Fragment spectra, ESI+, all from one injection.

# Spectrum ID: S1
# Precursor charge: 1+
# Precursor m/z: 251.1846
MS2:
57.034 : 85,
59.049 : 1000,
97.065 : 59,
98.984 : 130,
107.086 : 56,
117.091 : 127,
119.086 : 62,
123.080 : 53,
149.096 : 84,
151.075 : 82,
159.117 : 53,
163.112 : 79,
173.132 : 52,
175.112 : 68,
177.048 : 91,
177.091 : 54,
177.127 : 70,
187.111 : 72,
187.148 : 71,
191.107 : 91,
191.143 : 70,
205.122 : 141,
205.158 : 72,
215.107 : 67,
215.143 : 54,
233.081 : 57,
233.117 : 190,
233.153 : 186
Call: Tentatively Tetrapropylene glycol, CC(O)COC(C)COC(C)COC(C)CO (C12H26O5, [M+H]+). Likely class: Organooxygen compounds. (p = 0.68). RT 14.2 min.
Fragment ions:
- 57.034: C3H5O+ (C9H22O4 lost)
- 59.049: C3H7O+ (C9H20O4 lost)
- 97.065: C6H9O+ (C6H18O4 lost)
- 107.086: C8H11+ (C4H16O5 lost)
- 117.091: C6H13O2+ (C6H14O3 lost)
- 119.086: C9H11+ (C3H16O5 lost)
- 123.080: C8H11O+ (C4H16O4 lost)
- 149.096: C10H13O+ (C2H14O4 lost)
- 163.112: C11H15O+ (CH12O4 lost)
Candidates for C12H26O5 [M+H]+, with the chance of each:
- Tetrapropylene glycol, CC(O)COC(C)COC(C)COC(C)CO 68%
- not listed 32%

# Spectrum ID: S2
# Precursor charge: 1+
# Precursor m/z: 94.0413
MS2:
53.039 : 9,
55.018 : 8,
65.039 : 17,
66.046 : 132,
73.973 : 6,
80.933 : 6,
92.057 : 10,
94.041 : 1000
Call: Neutral losses: CO to 66.046. Low-mass fragments fit 65.039 C5H5+, 55.018 C3H3O+, 53.039 C4H5+. No confident formula. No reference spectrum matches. RT 14.0 min.

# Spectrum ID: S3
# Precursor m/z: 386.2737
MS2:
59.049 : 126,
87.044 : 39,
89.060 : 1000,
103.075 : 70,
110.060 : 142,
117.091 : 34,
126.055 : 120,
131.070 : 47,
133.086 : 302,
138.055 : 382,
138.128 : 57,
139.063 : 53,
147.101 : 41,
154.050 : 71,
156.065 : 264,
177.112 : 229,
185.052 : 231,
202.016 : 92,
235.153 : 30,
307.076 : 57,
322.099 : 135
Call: Best ion formula, uncertain: C17H40NO8+. (p = 0.51). RT 14.0 min.
Fragment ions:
- 59.049: C3H7O+
- 89.060: C4H9O2+
- 103.075: C5H11O2+
- 131.070: C6H11O3+
- 133.086: C6H13O3+
- 147.101: C7H15O3+
- 154.050: C7H8NO3+
- 156.065: C7H10NO3+
- 177.112: C8H17O4+

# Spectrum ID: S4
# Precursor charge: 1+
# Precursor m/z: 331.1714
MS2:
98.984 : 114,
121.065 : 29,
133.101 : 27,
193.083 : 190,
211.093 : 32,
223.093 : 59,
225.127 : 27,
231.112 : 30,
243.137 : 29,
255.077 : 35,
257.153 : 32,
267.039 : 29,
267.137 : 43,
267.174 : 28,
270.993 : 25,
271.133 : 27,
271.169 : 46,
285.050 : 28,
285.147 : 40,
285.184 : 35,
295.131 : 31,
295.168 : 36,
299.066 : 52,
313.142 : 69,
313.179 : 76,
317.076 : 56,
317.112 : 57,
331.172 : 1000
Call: Low-mass fragments fit 133.101 C10H13+. No confident formula. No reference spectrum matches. RT 14.2 min.

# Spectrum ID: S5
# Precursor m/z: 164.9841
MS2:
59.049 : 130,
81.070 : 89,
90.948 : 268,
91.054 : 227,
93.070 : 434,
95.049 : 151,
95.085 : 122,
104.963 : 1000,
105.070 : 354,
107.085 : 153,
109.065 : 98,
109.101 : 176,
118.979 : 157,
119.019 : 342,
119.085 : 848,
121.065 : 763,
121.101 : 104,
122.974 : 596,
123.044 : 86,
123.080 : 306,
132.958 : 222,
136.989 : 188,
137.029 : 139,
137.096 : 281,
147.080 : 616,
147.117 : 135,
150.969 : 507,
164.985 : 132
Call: Likely iron adduct ion: FeC3H9O4+. A better scan would help confirm this. (p = 0.95). RT 14.0 min.

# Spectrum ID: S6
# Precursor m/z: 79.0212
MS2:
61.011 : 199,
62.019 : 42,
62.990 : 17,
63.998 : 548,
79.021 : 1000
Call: [M+H]+ of C2H6OS: Dimethyl sulfoxide, C[S+](C)[O-]. (p = 0.90). RT 14.3 min.
Fragment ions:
- 61.011: C2H5S+ (H2O lost)
- 79.021: C2H7OS+ precursor
Candidates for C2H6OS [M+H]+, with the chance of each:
- Dimethyl sulfoxide, C[S+](C)[O-] 90%
- not listed 10%

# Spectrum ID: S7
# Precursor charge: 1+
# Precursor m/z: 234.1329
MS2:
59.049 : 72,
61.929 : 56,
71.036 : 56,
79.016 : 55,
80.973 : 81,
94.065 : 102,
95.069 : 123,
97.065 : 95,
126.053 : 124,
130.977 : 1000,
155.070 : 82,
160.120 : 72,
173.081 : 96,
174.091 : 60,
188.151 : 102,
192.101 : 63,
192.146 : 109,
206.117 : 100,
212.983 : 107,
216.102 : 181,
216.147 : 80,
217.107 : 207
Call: Composition C10H20NO5+; not identified further. This ion alone may not settle the call. RT 14.1 min.

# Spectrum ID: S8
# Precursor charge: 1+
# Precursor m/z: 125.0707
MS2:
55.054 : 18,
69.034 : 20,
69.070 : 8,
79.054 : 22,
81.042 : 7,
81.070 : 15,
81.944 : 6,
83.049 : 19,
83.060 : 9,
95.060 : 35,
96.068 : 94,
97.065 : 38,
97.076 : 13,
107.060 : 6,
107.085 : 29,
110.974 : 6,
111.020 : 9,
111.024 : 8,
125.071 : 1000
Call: Ion C6H9N2O+, likely [M+H]+ of C6H8N2O; structure open. (p = 0.84). RT 14.2 min.
Fragment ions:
- 55.054: C4H7+ (C2H2N2O lost)
- 69.034: C4H5O+ (C2H4N2 lost)
- 69.070: C5H9+ (CN2O lost)
- 83.049: C5H7O+ (CH2N2 lost)
- 83.060: C4H7N2+ (C2H2O lost)
- 95.060: C5H7N2+ (CH2O lost)
- 97.076: C5H9N2+ (CO lost)
- 107.060: C6H7N2+ (H2O lost)
- 125.071: C6H9N2O+ precursor
Candidates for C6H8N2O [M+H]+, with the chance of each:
- Cn1cnc(CC=O)c1 23%
- 2-(3-methylimidazol-4-yl)acetaldehyde, Cn1cncc1CC=O 7%
- not listed 70%

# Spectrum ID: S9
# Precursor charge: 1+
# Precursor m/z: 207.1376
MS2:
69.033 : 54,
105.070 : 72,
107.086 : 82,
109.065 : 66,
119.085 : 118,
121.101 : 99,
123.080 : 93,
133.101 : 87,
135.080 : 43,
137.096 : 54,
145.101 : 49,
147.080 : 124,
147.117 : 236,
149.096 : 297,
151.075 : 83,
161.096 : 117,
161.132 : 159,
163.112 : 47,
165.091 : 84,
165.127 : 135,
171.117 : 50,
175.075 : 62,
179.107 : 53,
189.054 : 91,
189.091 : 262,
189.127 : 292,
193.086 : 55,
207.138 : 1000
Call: Ion C13H19O2+, likely [M+H]+ of C13H18O2; structure open. (p = 0.77). RT 14.1 min.
Fragment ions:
- 69.033: C4H5O+ (C9H14O lost)
- 105.070: C8H9+ (C5H10O2 lost)
- 107.086: C8H11+ (C5H8O2 lost)
- 109.065: C7H9O+ (C6H10O lost)
- 119.085: C9H11+ (C4H8O2 lost)
- 121.101: C9H13+ (C4H6O2 lost)
- 123.080: C8H11O+ (C5H8O lost)
- 133.101: C10H13+ (C3H6O2 lost)
- 135.080: C9H11O+ (C4H8O lost)
- 137.096: C9H13O+ (C4H6O lost)
- 145.101: C11H13+ (C2H6O2 lost)
- 147.080: C10H11O+ (C3H8O lost)
- 147.117: C11H15+ (C2H4O2 lost)
- 149.096: C10H13O+ (C3H6O lost)
- 151.075: C9H11O2+ (C4H8 lost)
- 161.096: C11H13O+ (C2H6O lost)
- 161.132: C12H17+ (CH2O2 lost)
- 163.112: C11H15O+ (C2H4O lost)
- 165.091: C10H13O2+ (C3H6 lost)
- 165.127: C11H17O+ (C2H2O lost)
- 171.117: C13H15+ (2 H2O lost)
- 179.107: C11H15O2+ (C2H4 lost)
- 189.127: C13H17O+ (H2O lost)
- 207.138: C13H19O2+ precursor
Candidates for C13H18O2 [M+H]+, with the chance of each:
- 4-Oxo-b-ionone, CC(=O)C=CC1=C(C)C(=O)CCC1(C)C 7%
- CC1=CCC2(O1)C(C)=CC(=O)CC2(C)C 6%
- 3,5,5-trimethyl-4-[(E)-3-oxobut-1-enyl]cyclohex-3-en-1-one, CC(=O)C=CC1=C(C)CC(=O)CC1(C)C 5%
- not listed 82%

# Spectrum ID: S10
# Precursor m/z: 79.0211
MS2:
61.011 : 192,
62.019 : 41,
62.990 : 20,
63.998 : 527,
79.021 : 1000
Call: [M+H]+ of C2H6OS: Dimethyl sulfoxide, C[S+](C)[O-]. (p = 0.90). RT 14.1 min.
Fragment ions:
- 61.011: C2H5S+ (H2O lost)
- 79.021: C2H7OS+ precursor
Candidates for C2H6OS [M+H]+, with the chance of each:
- Dimethyl sulfoxide, C[S+](C)[O-] 90%
- not listed 10%

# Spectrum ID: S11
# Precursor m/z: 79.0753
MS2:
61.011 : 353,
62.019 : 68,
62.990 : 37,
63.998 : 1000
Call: Best ion formula, uncertain: C3H11O2+. This ion alone may not settle the call. RT 14.1 min.

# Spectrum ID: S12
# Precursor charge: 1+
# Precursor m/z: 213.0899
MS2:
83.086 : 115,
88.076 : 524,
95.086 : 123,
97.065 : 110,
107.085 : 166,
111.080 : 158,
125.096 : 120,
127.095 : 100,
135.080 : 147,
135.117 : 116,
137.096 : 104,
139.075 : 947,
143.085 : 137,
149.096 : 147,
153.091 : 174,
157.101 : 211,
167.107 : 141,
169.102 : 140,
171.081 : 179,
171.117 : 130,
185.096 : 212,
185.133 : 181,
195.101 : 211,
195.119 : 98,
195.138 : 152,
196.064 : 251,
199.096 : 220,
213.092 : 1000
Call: Best ion formula, uncertain: C14H13O2+. This spectrum alone may not be enough to confirm it. RT 14.2 min.

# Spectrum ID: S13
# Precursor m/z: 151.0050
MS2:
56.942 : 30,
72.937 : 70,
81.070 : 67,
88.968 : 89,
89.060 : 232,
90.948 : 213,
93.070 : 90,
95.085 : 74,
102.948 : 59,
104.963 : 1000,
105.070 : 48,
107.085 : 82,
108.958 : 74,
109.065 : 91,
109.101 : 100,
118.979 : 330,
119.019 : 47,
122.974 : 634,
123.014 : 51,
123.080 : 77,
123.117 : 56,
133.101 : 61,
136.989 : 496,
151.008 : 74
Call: Likely inorganic or metal-containing ion. (p = 0.80). RT 14.3 min.

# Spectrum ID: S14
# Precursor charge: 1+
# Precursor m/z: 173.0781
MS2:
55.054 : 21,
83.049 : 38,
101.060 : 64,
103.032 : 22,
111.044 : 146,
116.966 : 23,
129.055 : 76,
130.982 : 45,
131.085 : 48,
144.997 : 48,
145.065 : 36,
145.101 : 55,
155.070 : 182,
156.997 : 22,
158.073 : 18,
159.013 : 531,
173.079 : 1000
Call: Best ion formula, uncertain: C6H14NaO4+. This spectrum alone may not be enough to confirm it. RT 14.1 min.

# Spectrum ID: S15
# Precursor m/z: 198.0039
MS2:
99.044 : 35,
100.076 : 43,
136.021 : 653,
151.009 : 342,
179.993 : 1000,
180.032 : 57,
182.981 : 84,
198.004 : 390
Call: Ion C8H8NOS2+, likely [M+H]+ of C8H7NOS2; structure open. (p = 0.89). RT 14.2 min.
Fragment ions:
- 136.021: C7H6NS+ (CH2OS lost)
- 179.993: C8H6NS2+ (H2O lost)
- 198.004: C8H8NOS2+ precursor
Candidates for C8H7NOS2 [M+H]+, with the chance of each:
- 2-methylsulfinyl-1,3-benzothiazole, CS(=O)c1nc2ccccc2s1 (in silico) 21%
- not listed 79%

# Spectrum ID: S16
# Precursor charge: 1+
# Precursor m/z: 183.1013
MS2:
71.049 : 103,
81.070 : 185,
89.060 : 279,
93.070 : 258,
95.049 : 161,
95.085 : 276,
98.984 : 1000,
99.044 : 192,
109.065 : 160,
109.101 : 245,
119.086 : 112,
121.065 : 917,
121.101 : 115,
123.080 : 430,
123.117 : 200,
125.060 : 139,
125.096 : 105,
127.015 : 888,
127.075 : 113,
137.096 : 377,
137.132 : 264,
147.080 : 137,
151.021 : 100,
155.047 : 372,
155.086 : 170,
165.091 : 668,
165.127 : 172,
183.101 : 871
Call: Neutral losses: H2O to 165.091, CH2O2 to 137.096, C2H4O2 to 123.080, C2H2O3 to 109.101. Low-mass fragments fit 123.117 C9H15+, 121.101 C9H13+, 119.086 C9H11+, 109.101 C8H13+, 95.085 C7H11+, 93.070 C7H9+, 89.060 C4H9O2+, 81.070 C6H9+. Commonly read as 89.060 (polyethylene glycol unit), though other structures fit. No confident formula. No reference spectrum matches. RT 14.1 min.

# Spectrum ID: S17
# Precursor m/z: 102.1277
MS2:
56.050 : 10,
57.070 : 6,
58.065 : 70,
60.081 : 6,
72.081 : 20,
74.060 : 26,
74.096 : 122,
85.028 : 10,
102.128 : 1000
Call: [M+H]+ of C6H15N, probably Triethylamine, CCN(CC)CC. Likely class: Organonitrogen compounds. (p = 0.76). RT 14.2 min.
Fragment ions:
- 57.070: C4H9+ (C2H7N lost)
- 58.065: C3H8N+ (C3H8 lost)
- 60.081: C3H10N+ (C3H6 lost)
- 72.081: C4H10N+ (C2H6 lost)
- 74.096: C4H12N+ (C2H4 lost)
- 102.128: C6H16N+ precursor
Candidates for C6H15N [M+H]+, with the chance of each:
- Triethylamine, CCN(CC)CC 76%
- not listed 24%

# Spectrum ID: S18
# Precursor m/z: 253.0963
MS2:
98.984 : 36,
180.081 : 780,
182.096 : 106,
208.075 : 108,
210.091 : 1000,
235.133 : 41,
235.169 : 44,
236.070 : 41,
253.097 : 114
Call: Tentatively Oxcarbazepine, NC(=O)N1c2ccccc2CC(=O)c2ccccc21 (C15H12N2O2, [M+H]+). Likely class: Benzazepines. (p = 0.59). RT 14.0 min.
Fragment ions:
- 180.081: C13H10N+ (C2H3NO2 lost)
- 182.096: C13H12N+ (C2HNO2 lost)
- 208.075: C14H10NO+ (CH3NO lost)
- 210.091: C14H12NO+ (HNCO lost)
- 236.070: C15H10NO2+ (NH3 lost)
- 253.097: C15H13N2O2+ precursor
Candidates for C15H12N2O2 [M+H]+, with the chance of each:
- Oxcarbazepine, NC(=O)N1c2ccccc2CC(=O)c2ccccc21 59%
- Carbamazepine-10,11-epoxide, NC(=O)N1c2ccccc2C2OC2c2ccccc21 19%
- not listed 22%

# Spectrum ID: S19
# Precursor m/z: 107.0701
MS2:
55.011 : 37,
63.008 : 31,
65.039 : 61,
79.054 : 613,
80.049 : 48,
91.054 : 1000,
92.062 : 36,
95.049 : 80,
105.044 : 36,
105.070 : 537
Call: No confident formula. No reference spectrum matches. RT 14.1 min.

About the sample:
Instrument: Q Exactive HF
Extract: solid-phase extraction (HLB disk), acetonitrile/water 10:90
Setting: river, Luxembourg monitoring
Method: LC-HRMS Q Exactive HF, positive mode
Material: river surface water
Dataset: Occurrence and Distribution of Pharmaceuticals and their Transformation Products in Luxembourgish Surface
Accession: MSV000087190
